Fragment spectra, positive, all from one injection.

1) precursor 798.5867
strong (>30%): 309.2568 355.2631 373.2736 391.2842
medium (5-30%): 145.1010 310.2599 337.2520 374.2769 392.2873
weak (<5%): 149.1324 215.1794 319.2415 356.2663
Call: Likely 12-Ketolithocholic acid, CC(CCC(=O)O)C1CCC2C3CCC4CC(O)CCC4(C)C3CC(=O)C12C or a close isomer (C24H38O4, [2M+NH4]+). Another ion of the same compound would help confirm this. RT = 5.4 min.
Peaks: 145.1010 C11H13+; 149.1324 C11H17+; 215.1794 C16H23+; 309.2568 C23H33+; 319.2415 C24H31+; 337.2520 C24H33O+; 355.2631 C24H35O2+; 373.2736 C24H37O3+; 391.2842 C24H39O4+

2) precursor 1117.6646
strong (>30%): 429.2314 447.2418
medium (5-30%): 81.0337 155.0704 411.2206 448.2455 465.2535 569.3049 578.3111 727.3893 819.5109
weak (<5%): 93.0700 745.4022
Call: Low-mass fragments fit 155.0704 C8H11O3+, 81.0337 C5H5O+. RT = 5.4 min

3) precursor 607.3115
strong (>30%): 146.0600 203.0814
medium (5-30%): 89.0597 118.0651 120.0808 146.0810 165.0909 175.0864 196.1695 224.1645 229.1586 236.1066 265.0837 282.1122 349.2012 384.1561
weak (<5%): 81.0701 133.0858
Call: Low-mass fragments fit 146.0810 C6H12NO3+, 120.0808 C8H10N+, 118.0651 C8H8N+, 89.0597 C4H9O2+. RT = 5.4 min

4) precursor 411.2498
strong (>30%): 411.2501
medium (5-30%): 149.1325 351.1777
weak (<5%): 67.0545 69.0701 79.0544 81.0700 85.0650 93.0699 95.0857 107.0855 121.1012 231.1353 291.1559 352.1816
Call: Best ion formula, uncertain: C24H36NaO4+. RT = 5.5 min.
Peaks: 67.0545 C5H7+; 69.0701 C5H9+; 79.0544 C6H7+; 81.0700 C6H9+; 85.0650 C5H9O+; 93.0699 C7H9+; 95.0857 C7H11+; 107.0855 C8H11+; 149.1325 C11H17+; 231.1353 C13H20NaO2+; 291.1559 C15H24NaO4+; 411.2501 precursor

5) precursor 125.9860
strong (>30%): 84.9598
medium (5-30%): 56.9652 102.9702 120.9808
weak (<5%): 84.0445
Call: Likely calcium adduct ion: CaC3H4NO2+. RT = 5.5 min

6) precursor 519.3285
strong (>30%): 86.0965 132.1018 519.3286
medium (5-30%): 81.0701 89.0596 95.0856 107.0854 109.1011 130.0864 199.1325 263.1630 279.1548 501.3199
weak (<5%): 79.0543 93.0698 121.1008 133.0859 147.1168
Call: Mass differences fit H2O to 501.3199. Low-mass fragments fit 147.1168 C11H15+, 109.1011 C8H13+, 107.0854 C8H11+, 95.0856 C7H11+, 93.0698 C7H9+, 89.0596 C4H9O2+, 86.0965 C5H12N+, 81.0701 C6H9+, 79.0543 C6H7+. Formula candidates: C25H47N2O9+ (score 0.36, explains 100%). RT = 5.5 min

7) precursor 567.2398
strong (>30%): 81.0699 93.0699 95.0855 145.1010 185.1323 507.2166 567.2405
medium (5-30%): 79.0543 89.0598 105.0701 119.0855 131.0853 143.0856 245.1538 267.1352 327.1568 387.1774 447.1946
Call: Best ion formula, uncertain: C26H40NaO12+. RT = 5.5 min.
Peaks: 79.0543 C6H7+; 81.0699 C6H9+; 89.0598 C4H9O2+; 93.0699 C7H9+; 95.0855 C7H11+; 105.0701 C8H9+; 119.0855 C9H11+; 131.0853 C10H11+; 143.0856 C11H11+; 145.1010 C11H13+; 185.1323 C14H17+; 245.1538 C16H21O2+; 267.1352 C16H20NaO2+; 327.1568 C18H24NaO4+; 387.1774 C20H28NaO6+; 567.2405 precursor

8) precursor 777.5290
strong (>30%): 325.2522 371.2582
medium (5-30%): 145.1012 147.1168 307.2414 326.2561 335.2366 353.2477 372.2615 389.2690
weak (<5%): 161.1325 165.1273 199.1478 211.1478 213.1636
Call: Best ion formula, uncertain: C48H73O8+. RT = 5.5 min.
Peaks: 145.1012 C11H13+; 147.1168 C11H15+; 165.1273 C11H17O+; 307.2414 C23H31+; 325.2522 C23H33O+; 335.2366 C24H31O+; 353.2477 C24H33O2+; 371.2582 C24H35O3+; 389.2690 C24H37O4+

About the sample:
Species: Homo sapiens
Mass spectrometer: Q Exactive
Study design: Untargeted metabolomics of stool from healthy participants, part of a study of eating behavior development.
Clinical group: healthy
Method: C18 RP-UHPLC, Q Exactive, positive mode
Extract: ethanol-water (9:1)
Material: stool
Title: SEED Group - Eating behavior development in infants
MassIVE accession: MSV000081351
